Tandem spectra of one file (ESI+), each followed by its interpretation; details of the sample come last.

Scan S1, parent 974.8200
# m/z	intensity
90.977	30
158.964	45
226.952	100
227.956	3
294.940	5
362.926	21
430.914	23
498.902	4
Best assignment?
Likely salt cluster ion: C14H10O24F6Na13+. Retention time: 780 s.

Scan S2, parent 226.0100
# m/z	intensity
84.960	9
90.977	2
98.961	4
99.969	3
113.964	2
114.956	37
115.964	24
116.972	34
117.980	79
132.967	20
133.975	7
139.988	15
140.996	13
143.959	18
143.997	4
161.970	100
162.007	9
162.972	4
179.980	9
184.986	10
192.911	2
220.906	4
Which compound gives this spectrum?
Likely inorganic or metal-containing ion. Retention time: 787 s.

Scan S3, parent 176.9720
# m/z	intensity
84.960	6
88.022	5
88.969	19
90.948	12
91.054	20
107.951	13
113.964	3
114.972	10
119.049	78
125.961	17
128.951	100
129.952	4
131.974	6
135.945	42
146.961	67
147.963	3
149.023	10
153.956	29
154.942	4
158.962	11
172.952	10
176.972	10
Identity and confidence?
Likely inorganic or metal-containing ion. Retention time: 798 s.

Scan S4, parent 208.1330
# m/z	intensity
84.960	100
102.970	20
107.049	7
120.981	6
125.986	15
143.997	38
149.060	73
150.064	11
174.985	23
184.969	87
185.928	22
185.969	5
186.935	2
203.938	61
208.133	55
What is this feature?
Ion formula probably C12H18NO2+. This scan alone may not settle the call. Much of the strong signal is not assigned to this ion. Retention time: 897 s.

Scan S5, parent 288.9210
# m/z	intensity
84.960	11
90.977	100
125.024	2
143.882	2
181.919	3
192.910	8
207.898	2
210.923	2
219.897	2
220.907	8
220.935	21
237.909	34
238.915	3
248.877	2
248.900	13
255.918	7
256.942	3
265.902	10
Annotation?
Likely inorganic or metal-containing ion. Retention time: 845 s.

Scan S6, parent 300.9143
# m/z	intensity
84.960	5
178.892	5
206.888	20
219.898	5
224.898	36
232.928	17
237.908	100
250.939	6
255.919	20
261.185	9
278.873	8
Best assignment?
Likely inorganic or metal-containing ion. Retention time: 834 s.

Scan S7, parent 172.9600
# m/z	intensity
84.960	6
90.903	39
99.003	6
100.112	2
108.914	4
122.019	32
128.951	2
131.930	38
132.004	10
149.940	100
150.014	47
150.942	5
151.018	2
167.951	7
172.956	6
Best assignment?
Likely inorganic or metal-containing ion. Retention time: 787 s.

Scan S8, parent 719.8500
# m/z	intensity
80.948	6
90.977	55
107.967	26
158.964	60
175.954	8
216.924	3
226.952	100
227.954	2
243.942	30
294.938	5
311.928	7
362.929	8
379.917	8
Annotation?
Likely salt cluster ion: C9H9NO21Na11+. Retention time: 783 s.

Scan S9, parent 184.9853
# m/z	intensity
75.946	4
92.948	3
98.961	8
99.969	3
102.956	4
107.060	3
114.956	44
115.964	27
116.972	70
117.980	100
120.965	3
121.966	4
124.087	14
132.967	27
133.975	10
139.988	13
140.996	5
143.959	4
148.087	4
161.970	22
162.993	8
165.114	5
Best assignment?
Likely inorganic or metal-containing ion. Retention time: 784 s.

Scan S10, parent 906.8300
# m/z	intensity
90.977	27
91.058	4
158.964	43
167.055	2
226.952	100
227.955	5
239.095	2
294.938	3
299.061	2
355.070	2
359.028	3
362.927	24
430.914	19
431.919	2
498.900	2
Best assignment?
Likely salt cluster ion: C13H13O26Na14+. This scan alone may not settle the call. Retention time: 777 s.

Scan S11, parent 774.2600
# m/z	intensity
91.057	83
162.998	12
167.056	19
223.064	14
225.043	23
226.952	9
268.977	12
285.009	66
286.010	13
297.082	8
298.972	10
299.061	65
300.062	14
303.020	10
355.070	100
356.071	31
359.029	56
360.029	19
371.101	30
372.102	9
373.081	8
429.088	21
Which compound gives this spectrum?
Likely siloxane background ion. Retention time: 781 s.

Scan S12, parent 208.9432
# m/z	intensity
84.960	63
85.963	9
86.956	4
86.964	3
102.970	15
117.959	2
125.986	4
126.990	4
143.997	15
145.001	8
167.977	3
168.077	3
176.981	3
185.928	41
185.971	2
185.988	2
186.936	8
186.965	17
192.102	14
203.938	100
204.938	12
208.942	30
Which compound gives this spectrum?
Likely inorganic or metal-containing ion. Retention time: 808 s.

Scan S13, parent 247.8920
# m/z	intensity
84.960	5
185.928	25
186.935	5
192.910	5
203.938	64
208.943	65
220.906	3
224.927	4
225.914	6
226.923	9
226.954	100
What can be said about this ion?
Likely inorganic or metal-containing ion. Retention time: 810 s.

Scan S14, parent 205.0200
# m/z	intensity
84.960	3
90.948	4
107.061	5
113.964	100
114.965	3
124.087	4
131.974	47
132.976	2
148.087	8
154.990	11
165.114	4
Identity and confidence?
Likely inorganic or metal-containing ion. Retention time: 790 s.

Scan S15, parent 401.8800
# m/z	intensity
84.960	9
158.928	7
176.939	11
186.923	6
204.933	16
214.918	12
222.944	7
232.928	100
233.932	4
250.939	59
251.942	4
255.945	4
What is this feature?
Likely inorganic or metal-containing ion. Retention time: 790 s.

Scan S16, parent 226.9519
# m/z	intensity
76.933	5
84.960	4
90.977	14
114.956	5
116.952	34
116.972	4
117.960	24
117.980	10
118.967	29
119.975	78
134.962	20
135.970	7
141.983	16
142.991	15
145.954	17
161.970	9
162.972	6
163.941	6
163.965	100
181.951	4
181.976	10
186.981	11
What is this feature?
Likely inorganic or metal-containing ion. Retention time: 786 s.

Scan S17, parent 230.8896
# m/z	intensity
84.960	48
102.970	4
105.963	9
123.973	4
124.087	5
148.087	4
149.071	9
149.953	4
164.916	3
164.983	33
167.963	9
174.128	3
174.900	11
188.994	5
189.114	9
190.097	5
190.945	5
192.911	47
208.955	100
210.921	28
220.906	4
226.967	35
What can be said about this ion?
Likely inorganic or metal-containing ion. Retention time: 791 s.

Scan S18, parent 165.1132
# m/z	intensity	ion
83.061	10	C4H7N2+
107.060	28	C6H7N2+
108.064	2
115.964	7
116.972	2
124.087	100	C6H10N3+
125.071	8
125.082	3
133.975	2
148.087	34	C8H10N3+
149.092	4
165.114	21	C8H13N4+ precursor
What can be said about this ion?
The ion is C8H13N4+. This scan alone may not settle the call. Retention time: 785 s.

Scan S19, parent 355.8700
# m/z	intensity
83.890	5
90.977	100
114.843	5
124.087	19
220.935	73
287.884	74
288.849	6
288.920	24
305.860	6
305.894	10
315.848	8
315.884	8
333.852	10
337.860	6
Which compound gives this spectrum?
Likely inorganic or metal-containing ion. Retention time: 803 s.

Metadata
Mass spectrometer: Q Exactive
Method: positive mode
Run type: blank
Study: Marine DOM Hawaii K-Bay Survey
